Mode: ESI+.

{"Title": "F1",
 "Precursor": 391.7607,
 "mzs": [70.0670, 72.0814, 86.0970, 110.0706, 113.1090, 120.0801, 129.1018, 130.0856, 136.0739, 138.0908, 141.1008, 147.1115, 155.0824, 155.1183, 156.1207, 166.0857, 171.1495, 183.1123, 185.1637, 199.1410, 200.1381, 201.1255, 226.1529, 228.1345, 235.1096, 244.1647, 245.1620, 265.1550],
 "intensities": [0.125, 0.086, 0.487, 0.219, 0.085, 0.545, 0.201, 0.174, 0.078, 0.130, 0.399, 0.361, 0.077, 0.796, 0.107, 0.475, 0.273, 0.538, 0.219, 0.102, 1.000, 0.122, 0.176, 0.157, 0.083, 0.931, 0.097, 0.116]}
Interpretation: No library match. No confident formula. By mass alone: 147.1115 C6H15N2O2+, 138.0908 C8H12NO+, 130.0856 C6H12NO2+, 129.1018 C6H13N2O+, 120.0801 C8H10N+, 110.0706 C5H8N3+. Possible markers: 120.0801 (phenylalanine immonium), 110.0706 (histidine immonium). It comes off at 193 s.

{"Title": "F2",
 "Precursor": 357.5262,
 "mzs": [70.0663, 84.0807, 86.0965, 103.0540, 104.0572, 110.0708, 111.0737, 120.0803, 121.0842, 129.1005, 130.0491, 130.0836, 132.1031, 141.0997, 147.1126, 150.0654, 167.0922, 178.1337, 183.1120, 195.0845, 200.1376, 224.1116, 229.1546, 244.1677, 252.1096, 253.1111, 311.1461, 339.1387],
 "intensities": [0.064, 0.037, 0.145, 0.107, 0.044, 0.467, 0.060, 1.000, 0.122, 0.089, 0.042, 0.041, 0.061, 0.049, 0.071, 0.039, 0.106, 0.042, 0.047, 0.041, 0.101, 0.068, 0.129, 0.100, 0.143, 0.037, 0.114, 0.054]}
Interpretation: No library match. No confident formula. By mass alone: 147.1126 C6H15N2O2+, 120.0803 C8H10N+, 110.0708 C5H8N3+, 103.0540 C8H7+, 86.0965 C5H12N+. Possible markers: 120.0803 (phenylalanine immonium), 110.0708 (histidine immonium). It comes off at 173 s.

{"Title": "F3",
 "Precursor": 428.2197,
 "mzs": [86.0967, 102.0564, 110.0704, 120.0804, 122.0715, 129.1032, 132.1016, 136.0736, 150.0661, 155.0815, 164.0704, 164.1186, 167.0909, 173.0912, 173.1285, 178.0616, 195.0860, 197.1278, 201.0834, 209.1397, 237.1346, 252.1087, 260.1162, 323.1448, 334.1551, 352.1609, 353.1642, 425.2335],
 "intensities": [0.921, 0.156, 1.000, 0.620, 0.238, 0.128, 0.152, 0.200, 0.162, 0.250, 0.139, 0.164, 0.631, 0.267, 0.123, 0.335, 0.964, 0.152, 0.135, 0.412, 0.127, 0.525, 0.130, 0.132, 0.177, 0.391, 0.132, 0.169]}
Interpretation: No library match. No confident formula. By mass alone: 173.0912 C7H13N2O3+, 167.0909 C6H15O5+, 132.1016 C6H14NO2+, 120.0804 C8H10N+, 110.0704 C5H8N3+, 86.0967 C5H12N+. Possible markers: 120.0804 (phenylalanine immonium), 110.0704 (histidine immonium), 86.0967 (leucine or isoleucine immonium). It comes off at 167 s.

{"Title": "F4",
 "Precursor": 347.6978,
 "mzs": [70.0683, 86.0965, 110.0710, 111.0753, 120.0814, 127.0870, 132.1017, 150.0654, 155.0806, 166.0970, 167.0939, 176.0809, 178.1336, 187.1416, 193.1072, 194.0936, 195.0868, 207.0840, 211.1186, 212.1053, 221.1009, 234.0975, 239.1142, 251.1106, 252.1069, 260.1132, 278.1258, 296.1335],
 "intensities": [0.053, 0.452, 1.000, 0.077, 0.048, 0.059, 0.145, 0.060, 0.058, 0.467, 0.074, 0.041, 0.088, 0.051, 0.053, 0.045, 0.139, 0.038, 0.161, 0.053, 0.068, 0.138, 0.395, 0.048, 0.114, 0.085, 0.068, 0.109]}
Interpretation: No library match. No confident formula. By mass alone: 132.1017 C6H14NO2+, 110.0710 C5H8N3+, 86.0965 C5H12N+. Possible markers: 110.0710 (histidine immonium), 86.0965 (leucine or isoleucine immonium). It comes off at 181 s.

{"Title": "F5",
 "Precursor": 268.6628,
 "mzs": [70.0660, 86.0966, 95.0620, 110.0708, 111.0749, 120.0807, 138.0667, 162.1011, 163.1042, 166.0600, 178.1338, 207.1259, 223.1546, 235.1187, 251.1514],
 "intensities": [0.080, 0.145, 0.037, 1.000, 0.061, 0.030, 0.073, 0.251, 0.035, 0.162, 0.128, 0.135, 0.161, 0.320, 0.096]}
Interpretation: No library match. No confident formula. It comes off at 174 s.

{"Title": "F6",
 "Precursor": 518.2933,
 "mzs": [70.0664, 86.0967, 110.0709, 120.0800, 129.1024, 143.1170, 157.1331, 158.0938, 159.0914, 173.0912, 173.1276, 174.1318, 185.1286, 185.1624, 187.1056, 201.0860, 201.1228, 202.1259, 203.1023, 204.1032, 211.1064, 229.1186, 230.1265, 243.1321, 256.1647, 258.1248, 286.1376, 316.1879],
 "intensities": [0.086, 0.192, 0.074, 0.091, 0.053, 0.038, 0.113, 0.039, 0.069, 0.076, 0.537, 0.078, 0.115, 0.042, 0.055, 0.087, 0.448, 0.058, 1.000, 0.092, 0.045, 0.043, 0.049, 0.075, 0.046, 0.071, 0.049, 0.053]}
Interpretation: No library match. No confident formula. By mass alone: 173.1276 C8H17N2O2+, 173.0912 C7H13N2O3+, 159.0914 C10H11N2+, 157.1331 C8H17N2O+, 129.1024 C6H13N2O+, 120.0800 C8H10N+, 110.0709 C5H8N3+, 86.0967 C5H12N+. Possible markers: 86.0967 (leucine or isoleucine immonium). It comes off at 191 s.

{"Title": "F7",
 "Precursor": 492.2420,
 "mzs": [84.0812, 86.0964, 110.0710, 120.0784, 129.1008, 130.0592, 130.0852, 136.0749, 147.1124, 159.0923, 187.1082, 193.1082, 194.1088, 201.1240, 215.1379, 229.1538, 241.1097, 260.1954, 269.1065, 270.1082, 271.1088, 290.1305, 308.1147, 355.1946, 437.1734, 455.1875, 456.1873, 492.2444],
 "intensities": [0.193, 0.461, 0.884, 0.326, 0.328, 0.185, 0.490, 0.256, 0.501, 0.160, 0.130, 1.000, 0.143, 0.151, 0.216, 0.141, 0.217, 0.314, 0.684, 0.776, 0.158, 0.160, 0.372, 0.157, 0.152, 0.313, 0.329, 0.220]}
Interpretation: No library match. No confident formula. By mass alone: 147.1124 C6H15N2O2+, 136.0749 C8H10NO+, 110.0710 C5H8N3+, 86.0964 C5H12N+. Possible markers: 136.0749 (tyrosine immonium), 110.0710 (histidine immonium), 86.0964 (leucine or isoleucine immonium). It comes off at 182 s.

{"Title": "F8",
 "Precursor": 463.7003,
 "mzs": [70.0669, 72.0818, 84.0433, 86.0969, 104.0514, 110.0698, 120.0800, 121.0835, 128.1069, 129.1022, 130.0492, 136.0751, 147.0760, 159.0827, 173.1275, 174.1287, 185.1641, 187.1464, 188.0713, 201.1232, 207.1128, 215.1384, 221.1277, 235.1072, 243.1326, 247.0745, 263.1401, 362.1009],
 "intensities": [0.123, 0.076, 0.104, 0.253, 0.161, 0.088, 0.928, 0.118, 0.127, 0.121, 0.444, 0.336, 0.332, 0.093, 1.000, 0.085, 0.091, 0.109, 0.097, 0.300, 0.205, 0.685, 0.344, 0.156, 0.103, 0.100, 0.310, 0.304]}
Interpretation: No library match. No confident formula. By mass alone: 147.0760 C5H11N2O3+, 136.0751 C8H10NO+, 130.0492 C5H8NO3+, 129.1022 C6H13N2O+, 128.1069 C7H14NO+, 120.0800 C8H10N+. Possible markers: 136.0751 (tyrosine immonium), 120.0800 (phenylalanine immonium). It comes off at 193 s.

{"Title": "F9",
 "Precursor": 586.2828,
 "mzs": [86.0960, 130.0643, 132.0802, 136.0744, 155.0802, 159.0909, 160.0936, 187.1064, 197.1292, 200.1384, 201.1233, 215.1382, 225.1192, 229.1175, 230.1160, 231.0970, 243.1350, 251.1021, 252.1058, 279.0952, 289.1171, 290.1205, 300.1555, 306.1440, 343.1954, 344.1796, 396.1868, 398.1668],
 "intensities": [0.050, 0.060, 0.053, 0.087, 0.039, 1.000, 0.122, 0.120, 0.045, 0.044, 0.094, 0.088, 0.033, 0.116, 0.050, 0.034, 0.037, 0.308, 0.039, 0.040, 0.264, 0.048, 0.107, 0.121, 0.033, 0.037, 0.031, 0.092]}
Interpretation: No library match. No confident formula. By mass alone: 159.0909 C10H11N2+, 132.0802 C9H10N+, 130.0643 C9H8N+. Possible markers: 159.0909 (tryptophan immonium). It comes off at 180 s.

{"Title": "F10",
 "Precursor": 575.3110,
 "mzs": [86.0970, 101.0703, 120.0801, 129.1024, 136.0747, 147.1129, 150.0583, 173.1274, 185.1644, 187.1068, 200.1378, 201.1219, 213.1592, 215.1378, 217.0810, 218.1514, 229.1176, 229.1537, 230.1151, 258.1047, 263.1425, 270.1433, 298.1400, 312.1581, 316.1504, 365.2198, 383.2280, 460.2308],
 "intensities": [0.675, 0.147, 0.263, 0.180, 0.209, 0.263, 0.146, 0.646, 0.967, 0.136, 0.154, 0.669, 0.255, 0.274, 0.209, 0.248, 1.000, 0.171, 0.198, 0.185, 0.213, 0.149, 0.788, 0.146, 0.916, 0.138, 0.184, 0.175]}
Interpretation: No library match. No confident formula. By mass alone: 129.1024 C6H13N2O+, 120.0801 C8H10N+, 101.0703 C4H9N2O+. Possible markers: 120.0801 (phenylalanine immonium). It comes off at 191 s.

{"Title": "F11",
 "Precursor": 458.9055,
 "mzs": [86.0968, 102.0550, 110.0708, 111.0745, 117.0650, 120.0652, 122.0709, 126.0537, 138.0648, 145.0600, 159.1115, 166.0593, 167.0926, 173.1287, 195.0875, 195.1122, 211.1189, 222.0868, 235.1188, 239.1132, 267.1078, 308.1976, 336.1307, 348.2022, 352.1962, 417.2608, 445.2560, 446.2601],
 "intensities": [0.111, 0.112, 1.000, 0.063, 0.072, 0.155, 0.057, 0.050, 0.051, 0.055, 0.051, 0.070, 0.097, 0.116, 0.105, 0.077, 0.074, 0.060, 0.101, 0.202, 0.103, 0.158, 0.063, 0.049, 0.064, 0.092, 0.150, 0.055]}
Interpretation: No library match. No confident formula. By mass alone: 145.0600 C5H9N2O3+, 122.0709 C6H8N3+, 120.0652 C4H10NO3+, 117.0650 C4H9N2O2+, 110.0708 C5H8N3+, 102.0550 C4H8NO2+, 86.0968 C5H12N+. Possible markers: 110.0708 (histidine immonium). It comes off at 170 s.

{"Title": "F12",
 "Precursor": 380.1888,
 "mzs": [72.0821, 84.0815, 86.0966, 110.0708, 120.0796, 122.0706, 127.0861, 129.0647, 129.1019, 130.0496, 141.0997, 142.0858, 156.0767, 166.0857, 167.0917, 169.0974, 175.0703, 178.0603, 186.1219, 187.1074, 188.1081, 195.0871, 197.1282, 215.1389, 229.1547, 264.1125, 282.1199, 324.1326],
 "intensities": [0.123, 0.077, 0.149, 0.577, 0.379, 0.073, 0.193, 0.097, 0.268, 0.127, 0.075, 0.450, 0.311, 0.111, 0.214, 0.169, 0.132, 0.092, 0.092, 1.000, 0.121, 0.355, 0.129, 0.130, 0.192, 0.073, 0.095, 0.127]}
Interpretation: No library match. No confident formula. By mass alone: 142.0858 C7H12NO2+, 130.0496 C5H8NO3+, 129.1019 C6H13N2O+, 129.0647 C5H9N2O2+, 127.0861 C6H11N2O+, 122.0706 C6H8N3+, 110.0708 C5H8N3+, 86.0966 C5H12N+. Possible markers: 110.0708 (histidine immonium). It comes off at 175 s.

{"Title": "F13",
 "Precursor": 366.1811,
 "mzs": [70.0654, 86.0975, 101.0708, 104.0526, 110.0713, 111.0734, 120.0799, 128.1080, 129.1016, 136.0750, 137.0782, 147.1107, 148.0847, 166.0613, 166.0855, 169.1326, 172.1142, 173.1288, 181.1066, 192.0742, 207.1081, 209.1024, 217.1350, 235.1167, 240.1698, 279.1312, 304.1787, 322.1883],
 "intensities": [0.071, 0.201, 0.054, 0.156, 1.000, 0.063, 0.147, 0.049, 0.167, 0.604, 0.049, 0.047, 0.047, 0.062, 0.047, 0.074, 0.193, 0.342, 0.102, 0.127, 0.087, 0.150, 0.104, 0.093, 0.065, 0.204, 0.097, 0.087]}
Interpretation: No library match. No confident formula. By mass alone: 136.0750 C8H10NO+, 129.1016 C6H13N2O+, 120.0799 C8H10N+, 101.0708 C4H9N2O+, 70.0654 C4H8N+. Possible markers: 136.0750 (tyrosine immonium). It comes off at 167 s.

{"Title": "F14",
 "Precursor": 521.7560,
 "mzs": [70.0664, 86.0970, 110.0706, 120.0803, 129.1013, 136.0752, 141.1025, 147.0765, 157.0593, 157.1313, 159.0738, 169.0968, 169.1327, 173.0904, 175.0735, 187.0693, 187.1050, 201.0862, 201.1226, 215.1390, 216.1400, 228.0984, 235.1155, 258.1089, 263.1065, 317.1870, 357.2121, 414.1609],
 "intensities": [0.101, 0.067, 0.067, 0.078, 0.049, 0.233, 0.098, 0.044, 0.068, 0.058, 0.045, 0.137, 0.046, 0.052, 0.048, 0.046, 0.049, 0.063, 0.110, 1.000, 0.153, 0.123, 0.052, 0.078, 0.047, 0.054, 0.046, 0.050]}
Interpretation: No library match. No confident formula. By mass alone: 169.0968 C8H13N2O2+, 136.0752 C8H10NO+, 120.0803 C8H10N+, 110.0706 C5H8N3+. Possible markers: 136.0752 (tyrosine immonium). It comes off at 187 s.

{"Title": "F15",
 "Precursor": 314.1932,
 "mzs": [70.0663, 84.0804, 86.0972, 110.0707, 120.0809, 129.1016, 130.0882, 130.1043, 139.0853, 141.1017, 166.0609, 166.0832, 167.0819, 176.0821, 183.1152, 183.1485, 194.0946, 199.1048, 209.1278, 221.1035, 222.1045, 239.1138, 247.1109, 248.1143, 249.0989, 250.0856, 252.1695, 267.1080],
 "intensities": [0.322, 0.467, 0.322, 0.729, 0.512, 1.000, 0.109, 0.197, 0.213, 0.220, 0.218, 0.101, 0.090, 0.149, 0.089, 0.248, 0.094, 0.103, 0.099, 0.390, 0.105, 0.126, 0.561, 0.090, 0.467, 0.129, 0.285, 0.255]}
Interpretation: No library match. No confident formula. By mass alone: 141.1017 C7H13N2O+, 129.1016 C6H13N2O+, 120.0809 C8H10N+, 110.0707 C5H8N3+, 84.0804 C5H10N+. Possible markers: 120.0809 (phenylalanine immonium), 110.0707 (histidine immonium), 84.0804 (lysine or pipecolate immonium). It comes off at 169 s.

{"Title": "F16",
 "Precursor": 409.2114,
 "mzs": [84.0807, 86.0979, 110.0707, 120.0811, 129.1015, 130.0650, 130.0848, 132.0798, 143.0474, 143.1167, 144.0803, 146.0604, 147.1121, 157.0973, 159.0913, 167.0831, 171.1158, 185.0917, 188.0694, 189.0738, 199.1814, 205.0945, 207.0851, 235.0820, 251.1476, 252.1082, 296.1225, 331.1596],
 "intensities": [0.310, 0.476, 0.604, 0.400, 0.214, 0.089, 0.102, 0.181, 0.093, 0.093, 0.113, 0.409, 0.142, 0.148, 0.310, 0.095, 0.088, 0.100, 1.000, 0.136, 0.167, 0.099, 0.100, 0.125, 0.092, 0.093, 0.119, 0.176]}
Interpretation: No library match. No confident formula. By mass alone: 171.1158 C13H15+, 159.0913 C10H11N2+, 147.1121 C6H15N2O2+, 144.0803 C10H10N+, 132.0798 C9H10N+, 130.0650 C9H8N+, 129.1015 C6H13N2O+, 110.0707 C5H8N3+, 84.0807 C5H10N+. Possible markers: 159.0913 (tryptophan immonium), 110.0707 (histidine immonium), 84.0807 (lysine or pipecolate immonium). It comes off at 177 s.

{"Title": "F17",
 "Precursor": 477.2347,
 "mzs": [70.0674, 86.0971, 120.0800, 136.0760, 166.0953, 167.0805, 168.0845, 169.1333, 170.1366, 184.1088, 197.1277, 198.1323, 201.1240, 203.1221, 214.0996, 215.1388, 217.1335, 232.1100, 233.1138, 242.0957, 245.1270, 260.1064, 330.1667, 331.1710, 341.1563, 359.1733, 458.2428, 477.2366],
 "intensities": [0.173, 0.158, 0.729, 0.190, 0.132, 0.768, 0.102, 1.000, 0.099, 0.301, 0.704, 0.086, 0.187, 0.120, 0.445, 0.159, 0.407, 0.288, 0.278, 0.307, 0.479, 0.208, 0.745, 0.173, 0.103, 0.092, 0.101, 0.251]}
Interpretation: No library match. No confident formula. By mass alone: 169.1333 C9H17N2O+, 120.0800 C8H10N+. Possible markers: 120.0800 (phenylalanine immonium). It comes off at 171 s.

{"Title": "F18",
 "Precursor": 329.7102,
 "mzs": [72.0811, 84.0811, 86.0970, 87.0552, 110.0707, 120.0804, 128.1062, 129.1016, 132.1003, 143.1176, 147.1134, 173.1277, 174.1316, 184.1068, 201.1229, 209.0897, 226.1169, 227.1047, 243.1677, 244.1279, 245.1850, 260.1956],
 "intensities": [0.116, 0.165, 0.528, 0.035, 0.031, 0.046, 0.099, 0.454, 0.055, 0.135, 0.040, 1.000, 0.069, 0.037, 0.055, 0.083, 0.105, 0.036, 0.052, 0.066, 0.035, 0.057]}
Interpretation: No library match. No confident formula. By mass alone: 129.1016 C6H13N2O+, 128.1062 C7H14NO+, 84.0811 C5H10N+, 72.0811 C4H10N+. Possible markers: 84.0811 (lysine or pipecolate immonium). It comes off at 185 s.

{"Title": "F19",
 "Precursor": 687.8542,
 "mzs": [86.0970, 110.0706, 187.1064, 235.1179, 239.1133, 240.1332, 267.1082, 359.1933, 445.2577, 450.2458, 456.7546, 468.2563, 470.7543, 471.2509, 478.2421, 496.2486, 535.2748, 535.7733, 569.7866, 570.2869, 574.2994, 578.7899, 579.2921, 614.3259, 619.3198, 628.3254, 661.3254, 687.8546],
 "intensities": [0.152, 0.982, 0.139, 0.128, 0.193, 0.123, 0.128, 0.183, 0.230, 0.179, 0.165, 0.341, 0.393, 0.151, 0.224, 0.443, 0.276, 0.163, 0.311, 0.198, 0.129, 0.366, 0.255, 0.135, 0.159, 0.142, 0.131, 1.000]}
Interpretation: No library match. No confident formula. By mass alone: 110.0706 C5H8N3+. Possible markers: 110.0706 (histidine immonium). It comes off at 170 s.

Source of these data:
Source: Mus musculus
Acquired on: impact
Preparation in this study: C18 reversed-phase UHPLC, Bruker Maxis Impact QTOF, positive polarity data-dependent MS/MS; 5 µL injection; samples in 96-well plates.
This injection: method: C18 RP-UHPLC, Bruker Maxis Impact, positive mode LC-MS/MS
